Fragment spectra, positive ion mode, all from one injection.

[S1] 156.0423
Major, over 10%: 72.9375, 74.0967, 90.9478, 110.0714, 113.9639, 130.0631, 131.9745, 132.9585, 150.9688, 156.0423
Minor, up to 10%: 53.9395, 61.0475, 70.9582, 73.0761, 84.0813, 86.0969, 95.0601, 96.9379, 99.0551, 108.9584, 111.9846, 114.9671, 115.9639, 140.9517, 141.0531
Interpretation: Reads as inorganic or metal-containing ion. This scan alone may not settle the call. Estimated probability 0.78. tR 0.6 min.

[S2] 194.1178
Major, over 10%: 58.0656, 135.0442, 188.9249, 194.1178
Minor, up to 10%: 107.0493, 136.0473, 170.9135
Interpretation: [M]+ of C11H16NO2; a weak lead is (4-carboxyphenyl)methyl-trimethylazanium, C[N+](C)(C)Cc1ccc(C(=O)O)cc1 or something close to it. Class: Benzene and substituted derivatives. Estimated probability 0.52. tR 0.6 min.
Candidates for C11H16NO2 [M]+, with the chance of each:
  (4-carboxyphenyl)methyl-trimethylazanium, C[N+](C)(C)Cc1ccc(C(=O)O)cc1 (0.43)
  (3-carboxyphenyl)methyl-trimethylazanium, C[N+](C)(C)Cc1cccc(C(=O)O)c1 (0.03)
  not listed (0.54)
Fragment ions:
  194.1178 precursor
  135.0442 C8H7O2+ (C3H9N lost)
  58.0656 C3H8N+

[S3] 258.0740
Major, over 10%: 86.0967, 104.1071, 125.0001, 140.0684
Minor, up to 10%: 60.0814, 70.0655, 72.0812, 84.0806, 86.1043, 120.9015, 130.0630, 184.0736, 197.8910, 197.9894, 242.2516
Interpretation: Likely pantothenic acid, CC(C)(CO)C(O)C(=O)NCCC(=O)O (C9H17NO5, [M+K]+). Another ion of the same compound would help confirm this. Estimated probability 0.72. tR 0.5 min.
Fragment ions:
  184.0736 C7H15KNO2+ (C2H2O3 lost)
  125.0001 C4H6KO2+
  104.1071 C5H14NO+
  86.0967 C5H12N+

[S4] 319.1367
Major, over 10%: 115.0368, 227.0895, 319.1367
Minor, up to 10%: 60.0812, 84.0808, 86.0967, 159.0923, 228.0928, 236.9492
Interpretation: C12H24NaO8+; most likely C12H24O8 as [M+Na]+. No structure assigned. Estimated probability 0.73. tR 0.6 min.
Fragment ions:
  319.1367 precursor
  227.0895 C9H16NaO5+ (C3H8O3 lost)
  115.0368 C3H8NaO3+

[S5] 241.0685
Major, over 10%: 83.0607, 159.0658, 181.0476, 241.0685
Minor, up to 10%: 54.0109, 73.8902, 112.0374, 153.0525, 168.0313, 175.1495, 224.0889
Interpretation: Likely triacetin, CC(=O)OCC(COC(C)=O)OC(C)=O (C9H14O6, [M+Na]+). Estimated probability 0.85. tR 0.6 min.
Candidates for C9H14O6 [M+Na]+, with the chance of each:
  triacetin, CC(=O)OCC(COC(C)=O)OC(C)=O (0.85)
  not listed (0.15)
Fragment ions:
  241.0685 precursor
  181.0476 C7H10NaO4+ (C2H4O2 lost)
  159.0658 C7H11O4+ (C2H3NaO2 lost)
  153.0525 C6H10NaO3+ (C3H4O3 lost)

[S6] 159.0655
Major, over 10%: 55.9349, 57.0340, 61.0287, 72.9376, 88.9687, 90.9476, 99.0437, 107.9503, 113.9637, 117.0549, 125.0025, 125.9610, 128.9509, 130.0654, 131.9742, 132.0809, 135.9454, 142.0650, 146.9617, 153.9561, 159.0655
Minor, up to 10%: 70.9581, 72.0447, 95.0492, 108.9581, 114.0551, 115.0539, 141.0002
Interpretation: Best ion formula, uncertain: C7H11O4+. Some main peaks are unassigned, so the spectrum may be mixed. tR 0.8 min.

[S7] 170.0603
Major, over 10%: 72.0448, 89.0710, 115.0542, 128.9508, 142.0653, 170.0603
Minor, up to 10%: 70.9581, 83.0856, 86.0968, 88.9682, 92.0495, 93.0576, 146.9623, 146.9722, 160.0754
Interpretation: [M+H-H2O]+ of C11H9NO2; best candidate, uncertain: Indoleacrylic acid, O=C(O)C=Cc1c[nH]c2ccccc12. tR 0.8 min.

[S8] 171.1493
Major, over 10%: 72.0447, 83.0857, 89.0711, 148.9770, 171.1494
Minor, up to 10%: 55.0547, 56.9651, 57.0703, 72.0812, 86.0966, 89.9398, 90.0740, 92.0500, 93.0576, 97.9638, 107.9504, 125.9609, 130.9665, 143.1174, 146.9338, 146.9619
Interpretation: [M+H]+ of C9H18N2O; best candidate, uncertain: 3-Cyclohexyl-1,1-dimethylurea, CN(C)C(=O)NC1CCCCC1. Estimated probability 0.57. tR 0.6 min.
Candidates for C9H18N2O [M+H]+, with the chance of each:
  3-Cyclohexyl-1,1-dimethylurea, CN(C)C(=O)NC1CCCCC1 (0.57)
  not listed (0.43)
Fragment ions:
  171.1494 precursor
  89.0711 C3H9N2O+ (C6H10 lost)
  86.0966 C5H12N+ (C4H7NO lost)
  83.0857 C6H11+ (C3H8N2O lost)
  72.0447 C3H6NO+ (C6H13N lost)

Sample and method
Organism: Mus musculus
Instrument: Q Exactive
Preparation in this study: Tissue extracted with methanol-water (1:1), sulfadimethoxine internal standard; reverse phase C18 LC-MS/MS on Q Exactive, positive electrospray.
Sample: method: reverse phase C18, positive ESI, Q Exactive; material: liver; extract: methanol-water (1:1)
Project: ABX 3D Mouse Plates 1-16
Tags: 3DMouse
